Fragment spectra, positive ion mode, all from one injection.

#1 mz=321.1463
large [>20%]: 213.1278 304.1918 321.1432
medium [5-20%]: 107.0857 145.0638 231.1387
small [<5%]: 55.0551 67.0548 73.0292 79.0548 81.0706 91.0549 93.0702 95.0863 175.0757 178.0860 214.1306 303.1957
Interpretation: By mass alone: 107.0857 C8H11+, 95.0863 C7H11+, 93.0702 C7H9+, 91.0549 C7H7+, 81.0706 C6H9+, 79.0548 C6H7+, 67.0548 C5H7+. Often a marker: 91.0549 (benzyl or tropylium); isomers are possible. It comes off at 18.7 min.

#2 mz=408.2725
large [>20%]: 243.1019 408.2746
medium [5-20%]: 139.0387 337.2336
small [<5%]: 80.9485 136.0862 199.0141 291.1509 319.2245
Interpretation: Tentative composition C21H39NNaO5+. This ion alone may not settle the call. It comes off at 18.7 min.

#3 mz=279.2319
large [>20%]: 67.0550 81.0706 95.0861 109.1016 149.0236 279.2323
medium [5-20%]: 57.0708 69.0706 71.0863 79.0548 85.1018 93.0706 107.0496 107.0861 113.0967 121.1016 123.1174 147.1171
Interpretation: A weak lead: FA 18:2;O, C18H32O3, [M+H-H2O]+. (p = 0.54). It comes off at 18.7 min.
Annotated peaks: 279.2323 C18H31O2+ precursor; 147.1171 C11H15+ (C7H16O2 lost); 123.1174 C9H15+ (C9H16O2 lost); 121.1016 C9H13+ (C9H18O2 lost); 113.0967 C7H13O+ (C11H18O lost); 109.1016 C8H13+ (C10H18O2 lost); 107.0861 C8H11+ (C10H20O2 lost); 107.0496 C7H7O+ (C11H24O lost); 95.0861 C7H11+ (C11H20O2 lost); 93.0706 C7H9+ (C11H22O2 lost); 85.1018 C6H13+ (C12H18O2 lost); 81.0706 C6H9+ (C12H22O2 lost); 79.0548 C6H7+; 71.0863 C5H11+; 69.0706 C5H9+; 67.0550 C5H7+; 57.0708 C4H9+

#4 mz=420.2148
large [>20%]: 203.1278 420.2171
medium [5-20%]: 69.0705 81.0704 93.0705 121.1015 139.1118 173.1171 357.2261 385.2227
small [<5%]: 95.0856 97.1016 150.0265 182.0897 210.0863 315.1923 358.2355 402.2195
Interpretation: By mass alone: 139.1118 C9H15O+, 121.1015 C9H13+, 97.1016 C7H13+, 95.0856 C7H11+, 93.0705 C7H9+, 81.0704 C6H9+, 69.0705 C5H9+. It comes off at 18.7 min.

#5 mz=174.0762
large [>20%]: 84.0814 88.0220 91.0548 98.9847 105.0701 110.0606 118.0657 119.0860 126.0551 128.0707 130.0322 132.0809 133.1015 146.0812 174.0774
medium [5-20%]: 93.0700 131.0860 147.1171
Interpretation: Tentative composition C7H12NO4+. It comes off at 18.7 min.

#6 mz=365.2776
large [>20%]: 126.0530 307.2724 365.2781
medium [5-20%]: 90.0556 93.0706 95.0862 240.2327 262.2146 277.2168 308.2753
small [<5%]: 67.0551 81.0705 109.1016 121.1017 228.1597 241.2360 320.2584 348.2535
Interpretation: Likely Lauramidopropyl betaine, CCCCCCCCCCCC(=O)NCCC[N+](C)(C)CC(=O)[O-] or a close isomer (C19H38N2O3, [M+Na]+). (p = 0.88). It comes off at 18.8 min.
Annotated peaks: 365.2781 C19H38N2NaO3+ precursor; 307.2724 C17H36N2NaO+ (C2H2O2 lost); 277.2168 C18H29O2+ (CH9N2NaO lost); 262.2146 C15H29NNaO+ (C4H9NO2 lost); 240.2327 C15H30NO+ (C4H8NNaO2 lost); 228.1597 C12H22NO3+ (C7H16NNa lost); 126.0530 C4H9NNaO2+; 121.1017 C9H13+; 109.1016 C8H13+; 95.0862 C7H11+; 93.0706 C7H9+; 90.0556 C3H8NO2+; 81.0705 C6H9+; 67.0551 C5H7+
Structure candidates for C19H38N2O3 [M+Na]+, most likely first: Lauramidopropyl betaine, CCCCCCCCCCCC(=O)NCCC[N+](C)(C)CC(=O)[O-], p=0.88; other, p=0.12

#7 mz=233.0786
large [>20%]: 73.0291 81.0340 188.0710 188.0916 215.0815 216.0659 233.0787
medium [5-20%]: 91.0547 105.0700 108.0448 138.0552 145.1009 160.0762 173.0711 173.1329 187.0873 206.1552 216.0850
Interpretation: Tentative composition C11H14NaO4+. The call may need more than this one scan. It comes off at 18.8 min.

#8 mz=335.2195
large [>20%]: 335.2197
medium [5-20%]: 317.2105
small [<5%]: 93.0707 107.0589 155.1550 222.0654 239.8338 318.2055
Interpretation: Tentative composition C18H32NaO4+. A better scan would help confirm this. It comes off at 18.8 min.

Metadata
Organism: Cyrtopodium glutiniferum
Acquired on: Q Exactive Plus
Preparation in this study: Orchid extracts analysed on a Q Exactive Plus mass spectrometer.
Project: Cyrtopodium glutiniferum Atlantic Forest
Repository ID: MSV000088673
